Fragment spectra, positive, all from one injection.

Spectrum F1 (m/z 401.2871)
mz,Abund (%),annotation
401.287,100,precursor
384.261,10,C18H34N5O4+ (loss of NH3)
288.203,27,C12H26N5O3+
271.176,12,C12H23N4O3+
245.185,9,C12H25N2O3+
225.171,40,C11H21N4O+
183.149,17,C10H19N2O+
157.108,14,C6H13N4O+
140.082,10,C6H10N3O+
112.087,19,C5H10N3+
86.096,29,C5H12N+
72.081,9,C4H10N+
70.065,81,C4H8N+
60.056,15,
What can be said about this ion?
Likely formula C18H36N6O4 ([M+H]+, ion C18H37N6O4+). Likely class: Polypeptides. (p = 0.95). RT 2.1 min.
Chance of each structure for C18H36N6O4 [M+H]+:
- Arg-Ile-Ile, CCC(C)C(NC(=O)C(NC(=O)C(N)CCCN=C(N)N)C(C)CC)C(=O)O: 0.08
- Arg-Ile-Leu, CCC(C)C(NC(=O)C(N)CCCN=C(N)N)C(=O)NC(CC(C)C)C(=O)O: 0.04
- Arg-Leu-Ile, CCC(C)C(NC(=O)C(CC(C)C)NC(=O)C(N)CCCN=C(N)N)C(=O)O: 0.04
- none of these: 0.84

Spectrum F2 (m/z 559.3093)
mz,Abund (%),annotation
343.162,19,C14H23N4O6+
228.134,52,C10H18N3O3+
215.103,11,
201.143,10,
201.124,10,C9H17N2O3+
200.139,81,C9H18N3O2+
187.108,22,C8H15N2O3+
183.113,19,C9H15N2O2+
155.118,11,C8H15N2O+
102.055,10,C4H8NO2+
86.096,100,C5H12N+
84.045,12,C4H6NO+
72.081,30,C4H10N+
70.065,56,C4H8N+
What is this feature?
Likely formula C24H42N6O9 ([M+H]+, ion C24H43N6O9+). A better scan would help confirm this. (p = 0.91). RT 2.6 min.
Chance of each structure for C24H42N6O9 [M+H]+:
- CC(C)CC(NC(=O)C(N)CC(N)=O)C(=O)NC(CC(=O)O)C(=O)NC(C(=O)NC(C(=O)O)C(C)C)C(C)C (in silico): 0.16
- none of these: 0.84

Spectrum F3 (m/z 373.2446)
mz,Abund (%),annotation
355.233,12,C17H31N4O4+ (loss of H2O)
243.087,6,
242.150,7,C11H20N3O3+
224.139,12,C11H18N3O2+
215.139,16,C10H19N2O3+
214.155,9,C10H20N3O2+
197.129,39,C10H17N2O2+
196.145,38,C10H18N3O+
132.102,62,C6H14NO2+
129.066,11,C5H9N2O2+
90.977,15,
86.096,100,C5H12N+
84.044,9,C4H6NO+
83.060,7,C4H7N2+
Which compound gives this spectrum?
Tentatively Gln-Leu-Ile, CCC(C)C(NC(=O)C(CC(C)C)NC(=O)C(N)CCC(N)=O)C(=O)O or a related isomer (C17H32N4O5, [M+H]+). (p = 0.51). RT 2.6 min.

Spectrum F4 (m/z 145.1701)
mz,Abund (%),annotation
145.170,4,precursor
129.139,4,C7H17N2+ (loss of CH4)
123.965,5,
121.966,13,
118.035,3,
112.112,6,
103.956,3,
101.115,10,
100.112,100,C6H14N+ (loss of C2H7N)
91.891,4,
85.963,4,
84.960,12,
72.081,28,C4H10N+ (loss of C4H11N)
58.066,4,
What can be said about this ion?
Likely formula C8H20N2 ([M+H]+, ion C8H21N2+). (p = 0.90). RT 2.6 min.
Chance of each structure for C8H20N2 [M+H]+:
- N,N'-diethylbutane-1,4-diamine, CCNCCCCNCC: 0.27
- none of these: 0.73

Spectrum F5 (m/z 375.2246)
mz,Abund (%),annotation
243.088,100,
219.134,19,C9H19N2O4+
172.087,10,C10H10N3+
157.097,10,C7H13N2O2+
132.102,13,C6H14NO2+
129.102,39,C6H13N2O+
102.091,16,C5H12NO+
99.044,16,C5H7O2+
86.096,26,C5H12N+
84.081,12,C5H10N+
72.081,18,C4H10N+
70.065,24,C4H8N+
69.034,14,C4H5O+
60.045,9,C2H6NO+
Best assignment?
Likely formula C16H30N4O6 ([M+H]+, ion C16H31N4O6+). A better scan would help confirm this. (p = 0.73). RT 2.4 min.

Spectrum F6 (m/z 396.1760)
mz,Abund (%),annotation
231.098,76,C9H15N2O5+
204.106,12,
203.103,100,C8H15N2O4+
185.092,15,C8H13N2O3+
168.065,24,C8H10NO3+
166.086,26,C9H12NO2+
140.071,48,C7H10NO2+
120.081,28,C8H10N+
102.055,29,C4H8NO2+
101.071,20,C4H9N2O+
86.096,13,C5H12N+
84.044,13,C4H6NO+
74.060,42,C3H8NO+
72.081,10,C4H10N+
Annotation?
Tentatively Thr-Glu-Phe, CC(O)C(N)C(=O)NC(CCC(=O)O)C(=O)NC(Cc1ccccc1)C(=O)O or a related isomer (C18H25N3O7, [M+H]+). (p = 0.67). RT 2.0 min.
Chance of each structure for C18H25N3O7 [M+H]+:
- Thr-Glu-Phe, CC(O)C(N)C(=O)NC(CCC(=O)O)C(=O)NC(Cc1ccccc1)C(=O)O: 0.67
- Glu-Thr-Phe, CC(O)C(NC(=O)C(N)CCC(=O)O)C(=O)NC(Cc1ccccc1)C(=O)O: 0.07
- none of these: 0.26

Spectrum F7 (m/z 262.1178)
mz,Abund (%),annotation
244.108,9,C13H14N3O2+ (loss of H2O)
216.113,18,C12H14N3O+ (loss of CH2O2)
205.098,31,C11H13N2O2+ (loss of C2H3NO)
189.074,12,
188.071,84,C11H10NO2+ (loss of C2H6N2O)
159.092,12,C10H11N2+
148.060,16,
146.060,24,C9H8NO+
132.081,28,C9H10N+
130.065,21,C9H8N+
130.050,27,C5H8NO3+
104.053,100,
102.055,16,C4H8NO2+
56.050,37,C3H6N+
What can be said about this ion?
The ion is C13H16N3O3+. (p = 0.99). RT 1.9 min.

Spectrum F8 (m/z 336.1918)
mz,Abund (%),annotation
219.999,6,
191.119,5,C11H15N2O+
171.113,36,C8H15N2O2+
166.086,13,C9H12NO2+
144.121,9,
143.118,100,C7H15N2O+
140.829,5,
120.081,16,C8H10N+
112.870,5,
110.072,5,C5H8N3+
91.891,11,
86.097,11,C5H12N+
72.081,51,C4H10N+
70.065,7,C4H8N+
Annotation?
Tentatively Ala-Val-Phe, CC(N)C(=O)NC(C(=O)NC(Cc1ccccc1)C(=O)O)C(C)C or a related isomer (C17H25N3O4, [M+H]+). Likely class: Polypeptides. (p = 0.53). RT 2.5 min.
Chance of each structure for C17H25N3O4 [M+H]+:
- Ala-Val-Phe, CC(N)C(=O)NC(C(=O)NC(Cc1ccccc1)C(=O)O)C(C)C: 0.25
- Val-Ala-Phe, CC(NC(=O)C(N)C(C)C)C(=O)NC(Cc1ccccc1)C(=O)O: 0.07
- none of these: 0.68

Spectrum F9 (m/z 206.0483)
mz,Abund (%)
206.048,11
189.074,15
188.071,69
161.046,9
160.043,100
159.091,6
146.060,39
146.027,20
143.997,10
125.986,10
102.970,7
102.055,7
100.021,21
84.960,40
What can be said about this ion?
Best ion formula, uncertain: C7H12NO4S+. This spectrum alone may not be enough to confirm it. Some main peaks are unassigned, so the spectrum may be mixed. RT 1.2 min.

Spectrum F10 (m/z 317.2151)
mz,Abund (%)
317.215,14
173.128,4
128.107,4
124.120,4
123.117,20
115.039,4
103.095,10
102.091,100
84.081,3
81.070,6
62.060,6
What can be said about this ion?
Likely formula C16H29NO5 ([M+H]+, ion C16H30NO5+). What was isolated is the M+1 isotope of that ion. (p = 0.72). RT 2.1 min.

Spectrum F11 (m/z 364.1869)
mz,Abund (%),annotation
364.185,13,precursor
263.139,57,C14H19N2O3+
199.108,16,C9H15N2O3+
171.113,24,C8H15N2O2+
166.086,9,C9H12NO2+
155.081,8,C7H11N2O2+
153.102,7,C8H13N2O+
129.102,10,C6H13N2O+
120.081,18,C8H10N+
91.890,7,
86.096,40,C5H12N+
74.060,9,C3H8NO+
71.069,7,
70.065,100,C4H8N+
Identity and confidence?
[M+H]+ of C18H25N3O5; probably Thr-Pro-Phe, CC(O)C(N)C(=O)N1CCCC1C(=O)NC(Cc1ccccc1)C(=O)O or a near isomer. (p = 0.71). RT 2.3 min.
Chance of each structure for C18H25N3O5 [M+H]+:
- Thr-Pro-Phe, CC(O)C(N)C(=O)N1CCCC1C(=O)NC(Cc1ccccc1)C(=O)O: 0.71
- none of these: 0.29

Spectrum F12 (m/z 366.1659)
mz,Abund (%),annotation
220.057,6,C6H10N3O6+
219.148,12,C13H19N2O+
201.087,51,C8H13N2O4+
174.096,6,
173.092,100,C7H13N2O3+
166.086,38,C9H12NO2+
155.081,36,C7H11N2O2+
129.102,5,C6H13N2O+
120.081,42,C8H10N+
102.055,63,C4H8NO2+
90.977,17,
86.096,10,C5H12N+
84.044,17,C4H6NO+
70.065,7,C4H8N+
Identity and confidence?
Tentatively Glu-Ala-Phe, CC(NC(=O)C(N)CCC(=O)O)C(=O)NC(Cc1ccccc1)C(=O)O or a related isomer (C17H23N3O6, [M+H]+). (p = 0.52). RT 1.9 min.
Chance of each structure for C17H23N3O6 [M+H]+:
- Glu-Ala-Phe, CC(NC(=O)C(N)CCC(=O)O)C(=O)NC(Cc1ccccc1)C(=O)O: 0.19
- Ala-Glu-Phe, CC(N)C(=O)NC(CCC(=O)O)C(=O)NC(Cc1ccccc1)C(=O)O: 0.09
- none of these: 0.72

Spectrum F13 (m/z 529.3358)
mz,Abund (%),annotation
284.197,41,C14H26N3O3+
246.145,24,C10H20N3O4+
215.139,18,C10H19N2O3+
185.165,12,C10H21N2O+
171.113,23,C8H15N2O2+
147.076,46,C5H11N2O3+
143.118,22,C7H15N2O+
130.050,17,C5H8NO3+
129.102,9,C6H13N2O+
120.081,13,C8H10N+
101.071,12,C4H9N2O+
86.096,100,C5H12N+
72.081,23,C4H10N+
70.065,35,C4H8N+
Best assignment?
Best ion formula, uncertain: C24H45N6O7+. This spectrum alone may not be enough to confirm it. (p = 0.57). RT 2.6 min.

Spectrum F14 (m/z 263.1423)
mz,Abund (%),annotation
263.142,8,precursor
215.139,8,C10H19N2O3+ (loss of CH4S)
205.097,8,
189.074,7,
188.071,24,
132.102,6,C6H14NO2+
132.081,10,C9H10N+
130.050,7,C5H8NO3+
128.954,6,
104.053,100,C4H10NS+
91.891,6,
86.096,7,C5H12N+
61.011,11,C2H5S+
56.050,45,C3H6N+
Best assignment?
Likely formula C11H22N2O3S ([M+H]+, ion C11H23N2O3S+). (p = 0.94). RT 1.9 min.
Chance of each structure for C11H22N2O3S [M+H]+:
- methionylisoleucine, CCC(C)C(NC(=O)C(N)CCSC)C(=O)O: 0.30
- Met-Leu, CSCCC(N)C(=O)NC(CC(C)C)C(=O)O: 0.17
- none of these: 0.53

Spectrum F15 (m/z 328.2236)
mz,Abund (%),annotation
328.223,17,precursor
230.158,7,
229.155,38,C11H21N2O3+ (loss of C5H9NO)
216.143,7,
215.139,72,C10H19N2O3+
211.144,9,C11H19N2O2+
197.129,10,C10H17N2O2+
183.149,13,C10H19N2O+
120.081,8,C8H10N+
116.071,6,C5H10NO2+
89.060,5,
86.096,26,C5H12N+
72.081,12,C4H10N+
70.065,100,C4H8N+
What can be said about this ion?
Tentatively CCC(C)C(NC(=O)C1CCCN1C(=O)C(N)C(C)C)C(=O)O or a related isomer (C16H29N3O4, [M+H]+). (p = 0.52). RT 2.2 min.
Chance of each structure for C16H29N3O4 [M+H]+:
- Ile-Pro-Val, CCC(C)C(N)C(=O)N1CCCC1C(=O)NC(C(=O)O)C(C)C: 0.28
- Leu-Pro-Val, CC(C)CC(N)C(=O)N1CCCC1C(=O)NC(C(=O)O)C(C)C: 0.10
- CCC(C)C(NC(=O)C1CCCN1C(=O)C(N)C(C)C)C(=O)O: 0.03
- none of these: 0.59

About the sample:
Organism or sample type: Mus sp.
Instrument: Q Exactive
Sample: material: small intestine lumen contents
Data set: Mice GI lumen contents
